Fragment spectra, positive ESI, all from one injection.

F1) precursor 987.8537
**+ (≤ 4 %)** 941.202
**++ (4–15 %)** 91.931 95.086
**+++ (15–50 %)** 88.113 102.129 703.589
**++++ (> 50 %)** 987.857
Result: Ion formula probably C60H116NaO8+. This ion alone may not settle the call. Eluted at 17.0 min.

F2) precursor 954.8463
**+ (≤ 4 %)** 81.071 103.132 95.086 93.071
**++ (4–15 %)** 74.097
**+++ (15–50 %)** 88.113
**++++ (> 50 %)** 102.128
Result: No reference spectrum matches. No confident formula. By mass alone: 102.128 C6H16N+, 88.113 C5H14N+. Eluted at 16.1 min.

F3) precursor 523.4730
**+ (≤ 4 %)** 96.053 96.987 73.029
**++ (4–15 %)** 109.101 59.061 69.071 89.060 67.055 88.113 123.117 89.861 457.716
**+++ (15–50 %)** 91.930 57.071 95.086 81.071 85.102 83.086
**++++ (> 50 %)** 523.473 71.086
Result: Ion C33H63O4+, likely [M+H-H2O]+ of C33H64O5; structure open. Eluted at 16.5 min.
Annotated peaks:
  m/z 57.071 C4H9+
  m/z 67.055 C5H7+
  m/z 69.071 C5H9+
  m/z 71.086 C5H11+
  m/z 73.029 C3H5O2+
  m/z 81.071 C6H9+
  m/z 83.086 C6H11+
  m/z 85.102 C6H13+
  m/z 95.086 C7H11+
  m/z 109.101 C8H13+
  m/z 123.117 C9H15+
  m/z 523.473 C33H63O4+ precursor

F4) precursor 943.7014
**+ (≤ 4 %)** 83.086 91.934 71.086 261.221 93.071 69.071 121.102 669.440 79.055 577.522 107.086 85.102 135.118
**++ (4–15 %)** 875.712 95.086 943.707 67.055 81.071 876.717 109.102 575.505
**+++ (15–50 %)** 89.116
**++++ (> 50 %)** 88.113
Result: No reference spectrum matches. No confident formula. By mass alone: 95.086 C7H11+, 88.113 C5H14N+, 81.071 C6H9+, 67.055 C5H7+. Eluted at 16.0 min.

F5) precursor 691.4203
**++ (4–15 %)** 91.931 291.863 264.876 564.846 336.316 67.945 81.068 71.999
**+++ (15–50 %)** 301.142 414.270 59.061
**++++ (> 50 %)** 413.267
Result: Ion C40H60NaO8+, likely [M+Na]+ of C40H60O8; structure open. This scan alone may not settle the call. Eluted at 18.5 min.
Structure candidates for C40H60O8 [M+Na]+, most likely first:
  0.13 CCC(C)C(=O)c1c(O)c(CC=C(C)C)c(O)c(C(CCCCC(C)C)c2c(O)c(CC=C(C)C)c(O)c(C(O)C(C)CC)c2O)c1O (in silico)
  0.87 none of these
Annotated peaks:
  m/z 301.142 C16H22NaO4+
  m/z 413.267 C24H38NaO4+

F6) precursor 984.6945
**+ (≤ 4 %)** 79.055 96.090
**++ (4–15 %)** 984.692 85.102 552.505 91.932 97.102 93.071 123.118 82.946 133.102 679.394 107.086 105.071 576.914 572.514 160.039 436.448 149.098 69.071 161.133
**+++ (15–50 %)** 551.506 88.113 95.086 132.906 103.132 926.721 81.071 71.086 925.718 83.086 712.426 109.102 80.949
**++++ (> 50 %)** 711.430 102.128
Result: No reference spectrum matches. No confident formula. By mass alone: 133.102 C10H13+, 123.118 C9H15+, 109.102 C8H13+, 107.086 C8H11+, 105.071 C8H9+, 102.128 C6H16N+, 97.102 C7H13+, 95.086 C7H11+, 93.071 C7H9+, 88.113 C5H14N+, 85.102 C6H13+, 83.086 C6H11+, 81.071 C6H9+, 71.086 C5H11+. Eluted at 16.0 min.

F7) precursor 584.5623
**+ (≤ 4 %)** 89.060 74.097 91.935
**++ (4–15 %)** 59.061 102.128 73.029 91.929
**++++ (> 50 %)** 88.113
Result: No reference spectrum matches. Formula candidates: C36H74NO4+ (score 0.72, explains 59%). By mass alone: 102.128 C6H16N+, 88.113 C5H14N+, 73.029 C3H5O2+. Eluted at 17.2 min.

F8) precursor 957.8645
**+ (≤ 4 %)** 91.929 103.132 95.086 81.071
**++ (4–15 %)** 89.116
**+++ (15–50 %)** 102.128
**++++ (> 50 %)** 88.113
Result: Ion formula probably C61H114NO6+. The selected precursor is its M+1 isotope peak. Eluted at 16.4 min.

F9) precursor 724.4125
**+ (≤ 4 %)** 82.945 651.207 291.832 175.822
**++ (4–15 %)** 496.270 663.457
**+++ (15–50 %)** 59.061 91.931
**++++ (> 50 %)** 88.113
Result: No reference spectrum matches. No confident formula. By mass alone: 88.113 C5H14N+, 59.061 C2H7N2+. Eluted at 18.0 min.

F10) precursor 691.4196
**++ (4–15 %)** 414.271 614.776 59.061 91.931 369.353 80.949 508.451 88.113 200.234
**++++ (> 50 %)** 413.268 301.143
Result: Ion C40H60NaO8+, likely [M+Na]+ of C40H60O8; structure open. This scan alone may not settle the call. Eluted at 17.8 min.
Structure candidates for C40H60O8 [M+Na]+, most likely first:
  0.13 CCC(C)C(=O)c1c(O)c(CC=C(C)C)c(O)c(C(CCCCC(C)C)c2c(O)c(CC=C(C)C)c(O)c(C(O)C(C)CC)c2O)c1O (in silico)
  0.87 none of these
Annotated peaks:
  m/z 413.268 C24H38NaO4+

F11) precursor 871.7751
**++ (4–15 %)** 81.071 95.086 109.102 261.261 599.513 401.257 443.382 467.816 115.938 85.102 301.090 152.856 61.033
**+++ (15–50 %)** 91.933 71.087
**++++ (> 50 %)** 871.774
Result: Composition C54H104NaO6+; not identified further. This scan alone may not settle the call. Eluted at 17.3 min.

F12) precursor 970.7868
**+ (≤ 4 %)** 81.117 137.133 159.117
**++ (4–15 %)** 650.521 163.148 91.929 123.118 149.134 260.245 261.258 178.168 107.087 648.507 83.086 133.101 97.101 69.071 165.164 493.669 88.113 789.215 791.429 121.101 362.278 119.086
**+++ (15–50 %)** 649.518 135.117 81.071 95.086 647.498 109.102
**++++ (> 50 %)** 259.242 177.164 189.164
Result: Ion C63H104NO6+, likely [M+NH4]+ of C63H100O6; structure open. Eluted at 17.5 min.
Annotated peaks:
  m/z 69.071 C5H9+
  m/z 81.071 C6H9+
  m/z 83.086 C6H11+
  m/z 95.086 C7H11+
  m/z 97.101 C7H13+
  m/z 107.087 C8H11+
  m/z 109.102 C8H13+
  m/z 119.086 C9H11+
  m/z 121.101 C9H13+
  m/z 123.118 C9H15+
  m/z 133.101 C10H13+
  m/z 135.117 C10H15+
  m/z 149.134 C11H17+
  m/z 163.148 C12H19+
  m/z 165.164 C12H21+
  m/z 177.164 C13H21+
  m/z 189.164 C14H21+
  m/z 259.242 C19H31+
  m/z 261.258 C19H33+
  m/z 647.498 C42H65NO4+•
  m/z 648.507 C42H66NO4+
  m/z 649.518 C43H69O4+

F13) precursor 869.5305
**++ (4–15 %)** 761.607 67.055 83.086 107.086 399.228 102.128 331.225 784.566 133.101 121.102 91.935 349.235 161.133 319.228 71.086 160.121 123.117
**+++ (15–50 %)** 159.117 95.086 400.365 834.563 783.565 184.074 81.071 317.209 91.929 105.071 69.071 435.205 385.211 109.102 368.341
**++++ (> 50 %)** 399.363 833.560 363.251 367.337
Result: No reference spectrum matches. No confident formula. Neutral losses: HCl to 833.560. By mass alone: 123.117 C9H15+, 121.102 C9H13+, 109.102 C8H13+, 107.086 C8H11+, 105.071 C8H9+, 102.128 C6H16N+, 95.086 C7H11+, 83.086 C6H11+, 81.071 C6H9+, 71.086 C5H11+, 69.071 C5H9+, 67.055 C5H7+. Eluted at 15.4 min.

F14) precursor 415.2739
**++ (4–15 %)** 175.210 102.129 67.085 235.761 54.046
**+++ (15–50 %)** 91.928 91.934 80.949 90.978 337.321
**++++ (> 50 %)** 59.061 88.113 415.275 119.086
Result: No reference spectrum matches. Formula candidates: C28H35N2O+ (score 0.39, explains 48%). By mass alone: 119.086 C9H11+, 102.129 C6H16N+, 88.113 C5H14N+, 59.061 C2H7N2+. Eluted at 19.0 min.

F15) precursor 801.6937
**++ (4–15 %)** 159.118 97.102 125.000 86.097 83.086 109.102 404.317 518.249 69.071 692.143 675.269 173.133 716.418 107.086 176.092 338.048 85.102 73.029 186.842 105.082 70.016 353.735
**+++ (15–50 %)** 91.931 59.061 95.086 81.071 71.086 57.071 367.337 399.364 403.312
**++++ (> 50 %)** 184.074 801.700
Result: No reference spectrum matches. No confident formula. By mass alone: 159.118 C12H15+, 109.102 C8H13+, 107.086 C8H11+, 97.102 C7H13+, 95.086 C7H11+, 86.097 C5H12N+, 85.102 C6H13+, 83.086 C6H11+, 81.071 C6H9+, 73.029 C3H5O2+, 71.086 C5H11+, 69.071 C5H9+, 59.061 C2H7N2+, 57.071 C4H9+. Eluted at 16.5 min.

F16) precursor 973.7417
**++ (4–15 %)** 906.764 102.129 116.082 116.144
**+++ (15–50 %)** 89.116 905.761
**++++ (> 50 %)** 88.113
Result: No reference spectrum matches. No confident formula. By mass alone: 116.144 C7H18N+, 102.129 C6H16N+, 88.113 C5H14N+. Eluted at 16.6 min.

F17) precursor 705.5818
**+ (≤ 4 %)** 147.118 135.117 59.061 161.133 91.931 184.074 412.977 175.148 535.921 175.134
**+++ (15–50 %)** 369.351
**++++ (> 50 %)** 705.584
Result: Ion formula probably C47H77O4+. Eluted at 16.1 min.
Annotated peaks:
  m/z 135.117 C10H15+
  m/z 147.118 C11H15+
  m/z 161.133 C12H17+
  m/z 175.134 C9H19O3+
  m/z 175.148 C13H19+
  m/z 369.351 C27H45+
  m/z 705.584 C47H77O4+ precursor

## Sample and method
Organism: Homo sapiens
MS platform: Q-Exactive
Preparation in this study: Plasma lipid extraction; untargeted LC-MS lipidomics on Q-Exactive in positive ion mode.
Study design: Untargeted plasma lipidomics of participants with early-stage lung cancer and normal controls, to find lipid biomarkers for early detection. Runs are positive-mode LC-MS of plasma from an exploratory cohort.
Method: positive mode LC-MS, Q-Exactive
Material: plasma
Clinical group: early-stage lung cancer
Dataset: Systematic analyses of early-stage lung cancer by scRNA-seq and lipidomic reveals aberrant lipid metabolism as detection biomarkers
